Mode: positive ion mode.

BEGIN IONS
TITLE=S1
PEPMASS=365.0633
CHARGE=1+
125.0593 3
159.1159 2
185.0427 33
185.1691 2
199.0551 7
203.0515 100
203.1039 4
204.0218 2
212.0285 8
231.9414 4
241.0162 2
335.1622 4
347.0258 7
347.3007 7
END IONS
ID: Ion formula C15H18KO8+; adduct and structure open. This ion alone may not settle the call. RT = 58 s

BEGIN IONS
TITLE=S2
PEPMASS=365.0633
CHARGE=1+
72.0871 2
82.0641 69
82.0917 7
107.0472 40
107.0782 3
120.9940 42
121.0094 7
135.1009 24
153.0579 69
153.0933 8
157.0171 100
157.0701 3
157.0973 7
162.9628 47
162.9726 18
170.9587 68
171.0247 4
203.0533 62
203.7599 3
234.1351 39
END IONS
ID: Ion formula C15H18KO8+; adduct and structure open. This ion alone may not settle the call. Some main peaks are unassigned, so the spectrum may be mixed. RT = 58 s

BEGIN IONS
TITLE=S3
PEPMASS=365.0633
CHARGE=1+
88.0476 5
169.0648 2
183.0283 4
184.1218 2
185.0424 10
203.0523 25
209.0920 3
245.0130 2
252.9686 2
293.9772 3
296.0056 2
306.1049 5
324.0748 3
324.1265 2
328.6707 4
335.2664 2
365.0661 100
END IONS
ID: Ion formula C15H18KO8+; adduct and structure open. This ion alone may not settle the call. RT = 60 s

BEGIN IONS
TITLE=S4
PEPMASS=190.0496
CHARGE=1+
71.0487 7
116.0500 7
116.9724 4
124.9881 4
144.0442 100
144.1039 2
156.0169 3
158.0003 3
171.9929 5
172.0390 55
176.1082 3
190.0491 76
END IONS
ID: [M+H]+ of C10H7NO3, probably Kynurenic acid, O=C(O)c1cc(=O)c2ccccc2[nH]1. RT = 62 s.
Peaks:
- 116.0500 C8H6N+ (loss of C2H2O3)
- 144.0442 C9H6NO+ (loss of CH2O2)
- 172.0390 C10H6NO2+ (loss of H2O)
- 190.0491 precursor
Structure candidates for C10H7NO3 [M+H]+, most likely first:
- Kynurenic acid, O=C(O)c1cc(=O)c2ccccc2[nH]1 0.77
- 8-hydroxy-2-quinolinecarboxylic acid, O=C(O)c1ccc2cccc(O)c2n1 0.04
- not listed 0.19

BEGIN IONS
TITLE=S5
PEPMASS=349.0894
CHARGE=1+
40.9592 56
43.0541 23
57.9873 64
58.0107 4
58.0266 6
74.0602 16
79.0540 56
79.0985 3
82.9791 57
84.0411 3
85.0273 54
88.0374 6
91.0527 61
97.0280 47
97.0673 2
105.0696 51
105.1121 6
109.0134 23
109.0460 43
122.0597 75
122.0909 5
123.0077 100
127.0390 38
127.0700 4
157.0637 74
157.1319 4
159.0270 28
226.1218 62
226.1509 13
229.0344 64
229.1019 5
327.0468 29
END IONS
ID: Ion C15H18NaO8+, likely [M+Na]+ of C15H18O8; structure open. A better scan would help confirm this. RT = 62 s.
Peaks:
- 43.0541 C3H7+
- 79.0540 C6H7+
- 85.0273 C4H5O2+
- 97.0280 C5H5O2+
- 105.0696 C8H9+
- 109.0134 C2H5O5+
- 127.0390 C6H7O3+
- 157.0637 C11H9O+
- 229.0344 C9H9O7+
Structure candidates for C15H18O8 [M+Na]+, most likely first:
- O=C(O)C=Cc1ccc(OC2OC(CO)C(O)C(O)C2O)cc1 0.21
- O=CC=Cc1ccc(O)c(OC2OC(CO)C(O)C(O)C2O)c1 0.03
- not listed 0.76

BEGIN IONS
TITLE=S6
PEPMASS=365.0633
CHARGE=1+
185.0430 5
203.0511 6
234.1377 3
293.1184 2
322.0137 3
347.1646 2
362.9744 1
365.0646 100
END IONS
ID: Ion formula C15H18KO8+; adduct and structure open. This ion alone may not settle the call. RT = 63 s

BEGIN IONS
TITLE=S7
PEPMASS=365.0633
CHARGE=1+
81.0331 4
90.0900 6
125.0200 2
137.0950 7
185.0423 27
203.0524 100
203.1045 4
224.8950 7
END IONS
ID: Ion formula C15H18KO8+; adduct and structure open. This ion alone may not settle the call. RT = 63 s

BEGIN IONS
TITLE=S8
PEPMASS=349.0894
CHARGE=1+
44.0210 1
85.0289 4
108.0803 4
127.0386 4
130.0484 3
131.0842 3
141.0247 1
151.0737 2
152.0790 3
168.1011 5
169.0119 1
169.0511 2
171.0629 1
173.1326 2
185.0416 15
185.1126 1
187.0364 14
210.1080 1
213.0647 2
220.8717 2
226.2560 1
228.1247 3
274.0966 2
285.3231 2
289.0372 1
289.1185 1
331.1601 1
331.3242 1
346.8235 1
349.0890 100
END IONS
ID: Ion C15H18NaO8+, likely [M+Na]+ of C15H18O8; structure open. RT = 65 s.
Peaks:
- 85.0289 C4H5O2+
- 127.0386 C6H7O3+
- 131.0842 C10H11+
- 151.0737 C9H11O2+
- 171.0629 C6H12NaO4+
- 185.0416 C6H10NaO5+
- 187.0364 C9H8NaO3+
- 349.0890 precursor
Structure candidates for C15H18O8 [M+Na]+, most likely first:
- O=C(O)C=Cc1ccccc1OC1OC(CO)C(O)C(O)C1O 0.14
- O=C(C=C(O)c1ccccc1)OC1OC(CO)C(O)C(O)C1O 0.04
- O=CC=Cc1ccc(O)c(OC2OC(CO)C(O)C(O)C2O)c1 0.03
- not listed 0.79

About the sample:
Organism or sample type: Thapsia garganica
Preparation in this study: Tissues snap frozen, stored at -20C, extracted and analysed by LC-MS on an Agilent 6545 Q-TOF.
Project: Thapsia Chemical Defense
